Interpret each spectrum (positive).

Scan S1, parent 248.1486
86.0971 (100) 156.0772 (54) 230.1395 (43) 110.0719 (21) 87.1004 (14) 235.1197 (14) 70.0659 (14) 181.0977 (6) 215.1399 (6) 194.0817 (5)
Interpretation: Best ion formula, uncertain: C11H22NO5+. Another ion of the same compound would help confirm this. Estimated probability 0.89. Observed at 309 s.
Assigned peaks: 230.1395: C11H20NO4+ (H2O lost); 86.0971: C5H12N+ (C6H10O5 lost); 70.0659: C4H8N+ (C7H14O5 lost)

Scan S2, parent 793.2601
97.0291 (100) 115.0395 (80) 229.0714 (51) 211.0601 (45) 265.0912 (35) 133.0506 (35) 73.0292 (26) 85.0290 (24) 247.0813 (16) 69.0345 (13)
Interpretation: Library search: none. No formula scored well. Fragments with one fitting formula: 115.0395 C5H7O3+, 97.0291 C5H5O2+, 85.0290 C4H5O2+, 73.0292 C3H5O2+. Observed at 290 s.

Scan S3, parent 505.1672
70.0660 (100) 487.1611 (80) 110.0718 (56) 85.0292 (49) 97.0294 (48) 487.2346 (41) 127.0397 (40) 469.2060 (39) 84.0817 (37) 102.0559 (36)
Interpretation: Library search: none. No formula scored well. Fragments with one fitting formula: 127.0397 C6H7O3+, 110.0718 C5H8N3+, 102.0559 C4H8NO2+, 97.0294 C5H5O2+, 85.0292 C4H5O2+, 84.0817 C5H10N+, 70.0660 C4H8N+. Observed at 298 s.

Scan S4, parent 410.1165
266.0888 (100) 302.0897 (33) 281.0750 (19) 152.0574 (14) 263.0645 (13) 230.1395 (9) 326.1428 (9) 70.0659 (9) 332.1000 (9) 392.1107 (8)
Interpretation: Likely formula C15H21N3O9 ([M+Na]+, ion C15H21N3NaO9+). Another ion of the same compound would help confirm this. Estimated probability 0.84. Observed at 310 s.
Assigned peaks: 332.1000: C13H18NO9+ (C2H3N2Na lost); 302.0897: C13H15N2NaO5+•; 281.0750: C10H14N2NaO6+ (C5H7NO3 lost); 266.0888: C9H16NO8+ (C6H5N2NaO lost); 263.0645: C10H12N2NaO5+ (C5H9NO4 lost); 230.1395: C11H20NO4+ (C4HN2NaO5 lost); 70.0659: C4H8N+

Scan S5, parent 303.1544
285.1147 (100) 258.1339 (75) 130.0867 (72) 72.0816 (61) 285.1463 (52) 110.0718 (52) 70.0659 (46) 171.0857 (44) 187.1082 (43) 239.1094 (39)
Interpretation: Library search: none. No formula scored well. Losses from the precursor: H2O to 285.1463, CH3NO to 258.1339. Fragments with one fitting formula: 130.0867 C6H12NO2+, 110.0718 C5H8N3+, 72.0816 C4H10N+, 70.0659 C4H8N+. Observed at 308 s.

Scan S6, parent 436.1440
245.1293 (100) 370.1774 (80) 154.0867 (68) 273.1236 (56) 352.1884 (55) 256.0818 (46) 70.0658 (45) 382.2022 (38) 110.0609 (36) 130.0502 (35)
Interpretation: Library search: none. No formula scored well. Losses from the precursor: C6H12O6 to 256.0818. Fragments with one fitting formula: 154.0867 C8H12NO2+, 130.0502 C5H8NO3+, 110.0609 C6H8NO+, 70.0658 C4H8N+. Observed at 296 s.

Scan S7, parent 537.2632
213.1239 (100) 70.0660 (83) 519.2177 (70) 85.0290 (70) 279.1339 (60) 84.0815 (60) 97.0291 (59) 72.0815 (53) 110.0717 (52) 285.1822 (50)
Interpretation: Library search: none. No formula scored well. Fragments with one fitting formula: 110.0717 C5H8N3+, 97.0291 C5H5O2+, 85.0290 C4H5O2+, 84.0815 C5H10N+, 72.0815 C4H10N+, 70.0660 C4H8N+. Observed at 305 s.

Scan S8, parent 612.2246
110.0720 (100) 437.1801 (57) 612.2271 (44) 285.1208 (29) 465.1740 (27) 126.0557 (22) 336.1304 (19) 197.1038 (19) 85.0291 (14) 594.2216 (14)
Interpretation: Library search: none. No formula scored well. Fragments with one fitting formula: 126.0557 C6H8NO2+, 110.0720 C5H8N3+, 85.0291 C4H5O2+. Observed at 288 s.

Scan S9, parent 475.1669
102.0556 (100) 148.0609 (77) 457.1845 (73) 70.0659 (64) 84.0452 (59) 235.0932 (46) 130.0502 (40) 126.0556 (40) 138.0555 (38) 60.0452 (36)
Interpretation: Best ion formula, uncertain: C18H27N4O11+. Estimated probability 0.56. Observed at 308 s.
Assigned peaks: 235.0932: C8H15N2O6+; 148.0609: C5H10NO4+; 138.0555: C7H8NO2+; 130.0502: C5H8NO3+; 126.0556: C6H8NO2+; 102.0556: C4H8NO2+; 84.0452: C4H6NO+; 70.0659: C4H8N+; 60.0452: C2H6NO+

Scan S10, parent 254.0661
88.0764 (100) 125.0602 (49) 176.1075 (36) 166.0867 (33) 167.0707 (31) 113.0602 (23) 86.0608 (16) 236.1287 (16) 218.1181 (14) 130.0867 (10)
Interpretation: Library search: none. No formula scored well. Fragments with one fitting formula: 125.0602 C7H9O2+, 113.0602 C6H9O2+, 88.0764 C4H10NO+, 86.0608 C4H8NO+. Observed at 306 s.

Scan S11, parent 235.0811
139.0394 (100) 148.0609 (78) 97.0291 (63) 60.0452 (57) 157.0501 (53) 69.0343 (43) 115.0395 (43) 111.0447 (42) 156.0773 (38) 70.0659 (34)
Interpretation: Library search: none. No formula scored well. Fragments with one fitting formula: 156.0773 C6H10N3O2+, 115.0395 C5H7O3+, 111.0447 C6H7O2+, 97.0291 C5H5O2+, 70.0659 C4H8N+, 69.0343 C4H5O+, 60.0452 C2H6NO+. Observed at 301 s.

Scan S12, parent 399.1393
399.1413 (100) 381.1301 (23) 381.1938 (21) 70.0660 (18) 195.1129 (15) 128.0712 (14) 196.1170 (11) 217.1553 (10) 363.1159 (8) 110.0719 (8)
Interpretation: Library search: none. No formula scored well. Losses from the precursor: H2O to 381.1301. Fragments with one fitting formula: 128.0712 C6H10NO2+, 110.0719 C5H8N3+, 70.0660 C4H8N+. Observed at 300 s.

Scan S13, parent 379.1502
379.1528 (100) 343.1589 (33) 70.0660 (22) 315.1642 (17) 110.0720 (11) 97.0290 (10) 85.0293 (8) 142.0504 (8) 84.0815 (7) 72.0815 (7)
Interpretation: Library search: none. No formula scored well. Fragments with one fitting formula: 142.0504 C6H8NO3+, 110.0720 C5H8N3+, 97.0290 C5H5O2+, 85.0293 C4H5O2+, 84.0815 C5H10N+, 72.0815 C4H10N+, 70.0660 C4H8N+. Observed at 298 s.

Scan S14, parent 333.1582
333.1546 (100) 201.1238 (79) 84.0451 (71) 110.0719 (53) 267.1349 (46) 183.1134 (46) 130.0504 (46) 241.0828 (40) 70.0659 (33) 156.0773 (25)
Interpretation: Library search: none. Candidate ion formulas, none certain: C13H25N4O4S+, score 0.09. Fragments with one fitting formula: 156.0773 C6H10N3O2+, 130.0504 C5H8NO3+, 110.0719 C5H8N3+, 84.0451 C4H6NO+, 70.0659 C4H8N+. Observed at 300 s.

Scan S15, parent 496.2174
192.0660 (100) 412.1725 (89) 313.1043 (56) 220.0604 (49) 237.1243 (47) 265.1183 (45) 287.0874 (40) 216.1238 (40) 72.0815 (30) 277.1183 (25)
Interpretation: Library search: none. No formula scored well. Fragments with one fitting formula: 72.0815 C4H10N+. Observed at 294 s.

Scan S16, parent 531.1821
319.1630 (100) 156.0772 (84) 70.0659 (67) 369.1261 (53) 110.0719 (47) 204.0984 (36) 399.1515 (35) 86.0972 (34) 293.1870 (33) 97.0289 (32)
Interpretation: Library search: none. No formula scored well. Fragments with one fitting formula: 156.0772 C6H10N3O2+, 110.0719 C5H8N3+, 97.0289 C5H5O2+, 86.0972 C5H12N+, 70.0659 C4H8N+. Observed at 304 s.

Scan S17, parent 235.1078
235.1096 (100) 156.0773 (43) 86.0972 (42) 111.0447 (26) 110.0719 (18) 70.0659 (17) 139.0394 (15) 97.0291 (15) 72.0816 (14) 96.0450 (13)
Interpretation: Composition C12H15N2O3+; not identified further. Estimated probability 0.96. Observed at 306 s.
Assigned peaks: 235.1096: C12H15N2O3+ precursor; 139.0394: C7H7O3+ (C5H8N2 lost); 111.0447: C6H7O2+ (C6H8N2O lost); 97.0291: C5H5O2+ (C7H10N2O lost); 96.0450: C5H6NO+ (C7H9NO2 lost); 72.0816: C4H10N+ (C8H5NO3 lost); 70.0659: C4H8N+ (C8H7NO3 lost)

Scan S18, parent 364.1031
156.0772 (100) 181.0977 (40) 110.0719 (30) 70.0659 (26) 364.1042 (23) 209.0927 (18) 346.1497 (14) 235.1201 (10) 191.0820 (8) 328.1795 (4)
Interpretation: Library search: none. No formula scored well. Fragments with one fitting formula: 156.0772 C6H10N3O2+, 110.0719 C5H8N3+, 70.0659 C4H8N+. Observed at 300 s.

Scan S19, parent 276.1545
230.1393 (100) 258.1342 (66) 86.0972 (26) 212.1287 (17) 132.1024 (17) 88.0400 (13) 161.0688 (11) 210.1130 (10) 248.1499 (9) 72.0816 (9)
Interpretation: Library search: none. No formula scored well. Fragments with one fitting formula: 132.1024 C6H14NO2+, 88.0400 C3H6NO2+, 86.0972 C5H12N+, 72.0816 C4H10N+. Observed at 304 s.

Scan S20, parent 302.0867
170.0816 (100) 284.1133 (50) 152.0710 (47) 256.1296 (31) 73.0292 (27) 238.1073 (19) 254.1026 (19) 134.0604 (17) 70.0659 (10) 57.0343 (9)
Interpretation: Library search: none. No formula scored well. Fragments with one fitting formula: 170.0816 C8H12NO3+, 152.0710 C8H10NO2+, 73.0292 C3H5O2+, 70.0659 C4H8N+, 57.0343 C3H5O+. Observed at 300 s.

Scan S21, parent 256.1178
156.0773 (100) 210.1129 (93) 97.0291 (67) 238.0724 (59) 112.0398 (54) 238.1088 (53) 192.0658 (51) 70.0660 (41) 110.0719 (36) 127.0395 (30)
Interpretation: Composition C12H18NO5+; not identified further. Class: Carboxylic acids and derivatives. Estimated probability 1.00. Observed at 303 s.
Assigned peaks: 238.1088: C12H16NO4+ (H2O lost); 210.1129: C11H16NO3+ (CH2O2 lost); 192.0658: C10H10NO3+ (C2H8O2 lost); 127.0395: C6H7O3+ (C6H11NO2 lost); 112.0398: C5H6NO2+ (C7H12O3 lost); 97.0291: C5H5O2+ (C7H13NO3 lost); 70.0660: C4H8N+ (C8H10O5 lost)

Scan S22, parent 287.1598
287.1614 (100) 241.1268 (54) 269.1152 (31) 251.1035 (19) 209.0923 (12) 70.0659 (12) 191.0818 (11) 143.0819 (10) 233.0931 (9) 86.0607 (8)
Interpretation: Best ion formula, uncertain: C13H23N2O5+. Another ion of the same compound would help confirm this. Observed at 294 s.

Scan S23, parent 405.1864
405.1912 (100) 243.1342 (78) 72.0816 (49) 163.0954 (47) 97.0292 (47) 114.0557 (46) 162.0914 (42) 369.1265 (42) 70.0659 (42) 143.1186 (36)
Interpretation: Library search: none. No formula scored well. Losses from the precursor: C6H10O5 to 243.1342. Fragments with one fitting formula: 143.1186 C7H15N2O+, 114.0557 C5H8NO2+, 97.0292 C5H5O2+, 72.0816 C4H10N+, 70.0659 C4H8N+. Observed at 296 s.

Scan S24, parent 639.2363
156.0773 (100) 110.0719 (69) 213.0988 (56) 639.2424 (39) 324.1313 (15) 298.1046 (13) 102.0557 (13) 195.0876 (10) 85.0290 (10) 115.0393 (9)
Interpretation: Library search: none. Candidate ion formulas, none certain: C24H39N4O16+, score 0.33. Fragments with one fitting formula: 156.0773 C6H10N3O2+, 115.0393 C5H7O3+, 110.0719 C5H8N3+, 102.0557 C4H8NO2+, 85.0290 C4H5O2+. Observed at 295 s.

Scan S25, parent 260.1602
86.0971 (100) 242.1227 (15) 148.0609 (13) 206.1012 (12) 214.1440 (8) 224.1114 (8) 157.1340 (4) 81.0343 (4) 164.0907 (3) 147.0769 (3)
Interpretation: Likely formula C11H21N3O4 ([M+H]+, ion C11H22N3O4+). Estimated probability 0.80. Observed at 293 s.
Assigned peaks: 157.1340: C8H17N2O+ (C3H5NO3 lost); 148.0609: C5H10NO4+ (C6H12N2 lost); 86.0971: C5H12N+ (C6H10N2O4 lost)
Chance of each structure for C11H21N3O4 [M+H]+: Ala-Leu-Gly, CC(C)CC(NC(=O)C(C)N)C(=O)NCC(=O)O: 0.06; Ile-Ala-Gly, CCC(C)C(N)C(=O)NC(C)C(=O)NCC(=O)O: 0.04; CCCNC(C)C(=O)NC(CCC(N)=O)C(=O)O (in silico): 0.03; none of these: 0.87

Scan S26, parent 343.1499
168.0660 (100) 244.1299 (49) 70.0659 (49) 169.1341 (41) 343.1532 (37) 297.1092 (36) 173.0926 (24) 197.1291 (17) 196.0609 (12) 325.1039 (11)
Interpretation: Best ion formula, uncertain: C15H23N2O7+. Estimated probability 0.79. Observed at 305 s.
Assigned peaks: 343.1532: C15H23N2O7+ precursor; 297.1092: C13H17N2O6+ (C2H6O lost); 197.1291: C10H17N2O2+ (C5H6O5 lost); 196.0609: C9H10NO4+ (C6H13NO3 lost); 173.0926: C7H13N2O3+ (C8H10O4 lost); 169.1341: C9H17N2O+ (C6H6O6 lost); 168.0660: C8H10NO3+ (C7H13NO4 lost); 70.0659: C4H8N+

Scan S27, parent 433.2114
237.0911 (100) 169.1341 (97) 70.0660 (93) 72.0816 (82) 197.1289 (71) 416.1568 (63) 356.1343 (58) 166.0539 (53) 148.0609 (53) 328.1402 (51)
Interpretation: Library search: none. Candidate ion formulas, none certain: C18H33N4O6S+, score 0.15. Fragments with one fitting formula: 169.1341 C9H17N2O+, 72.0816 C4H10N+, 70.0660 C4H8N+. Observed at 307 s.

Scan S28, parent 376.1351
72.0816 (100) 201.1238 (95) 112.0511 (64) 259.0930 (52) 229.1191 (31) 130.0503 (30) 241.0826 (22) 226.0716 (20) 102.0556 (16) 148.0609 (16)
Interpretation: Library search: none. Candidate ion formulas, none certain: C14H22N3O9+, score 0.69. Top candidate: [M+H]+ of C14H21N3O9. If C14H22N3O9+: main product ions: 259.0930 C10H15N2O6+, 241.0826 C10H13N2O5+, 229.1191 C10H17N2O4+, 226.0716 C10H12NO5+, 201.1238 C9H17N2O3+, 148.0609 C5H10NO4+, 130.0503 C5H8NO3+, 112.0511 C4H6N3O+, 102.0556 C4H8NO2+, 72.0816 C4H10N+. Observed at 296 s.

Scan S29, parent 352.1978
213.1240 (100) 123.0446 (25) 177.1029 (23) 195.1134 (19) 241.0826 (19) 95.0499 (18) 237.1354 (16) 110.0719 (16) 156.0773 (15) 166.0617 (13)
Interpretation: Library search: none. Candidate ion formulas, none certain: C16H26N5O4+, score 0.36. Fragments with one fitting formula: 156.0773 C6H10N3O2+, 123.0446 C7H7O2+, 110.0719 C5H8N3+, 95.0499 C6H7O+. Observed at 290 s.

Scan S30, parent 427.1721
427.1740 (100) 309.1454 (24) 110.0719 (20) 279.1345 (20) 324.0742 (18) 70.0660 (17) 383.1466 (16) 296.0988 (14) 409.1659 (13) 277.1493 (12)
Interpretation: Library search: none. No formula scored well. Fragments with one fitting formula: 110.0719 C5H8N3+, 70.0660 C4H8N+. Observed at 296 s.

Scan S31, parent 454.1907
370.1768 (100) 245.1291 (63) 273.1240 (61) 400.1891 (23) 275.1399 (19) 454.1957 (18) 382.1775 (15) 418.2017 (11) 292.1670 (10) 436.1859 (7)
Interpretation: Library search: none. No formula scored well. Observed at 296 s.

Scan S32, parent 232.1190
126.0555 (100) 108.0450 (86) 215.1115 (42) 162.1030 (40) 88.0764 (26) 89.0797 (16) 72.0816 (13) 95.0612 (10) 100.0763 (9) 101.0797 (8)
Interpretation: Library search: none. No formula scored well. Fragments with one fitting formula: 162.1030 C9H12N3+, 126.0555 C6H8NO2+, 100.0763 C5H10NO+, 95.0612 C5H7N2+, 88.0764 C4H10NO+, 72.0816 C4H10N+. Observed at 299 s.

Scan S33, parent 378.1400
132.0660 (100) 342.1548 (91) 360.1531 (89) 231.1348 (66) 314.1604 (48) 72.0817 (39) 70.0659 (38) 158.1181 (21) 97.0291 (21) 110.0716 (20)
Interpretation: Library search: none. No formula scored well. Fragments with one fitting formula: 158.1181 C8H16NO2+, 132.0660 C5H10NO3+, 110.0716 C5H8N3+, 97.0291 C5H5O2+, 72.0817 C4H10N+, 70.0659 C4H8N+. Observed at 301 s.

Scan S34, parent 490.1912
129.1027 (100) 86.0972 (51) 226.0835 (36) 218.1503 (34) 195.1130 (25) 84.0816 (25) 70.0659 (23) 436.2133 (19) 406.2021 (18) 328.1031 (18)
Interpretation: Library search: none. No formula scored well. Fragments with one fitting formula: 129.1027 C6H13N2O+, 86.0972 C5H12N+, 84.0816 C5H10N+, 70.0659 C4H8N+. Observed at 309 s.

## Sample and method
Source given for the study: cereal vinegar sediment (food)
Acquired on: Q Exactive HF-X
Material: cereal vinegar sediment
Extract: 80% methanol
Method: positive mode, HSS T3, Q Exactive HF-X
Data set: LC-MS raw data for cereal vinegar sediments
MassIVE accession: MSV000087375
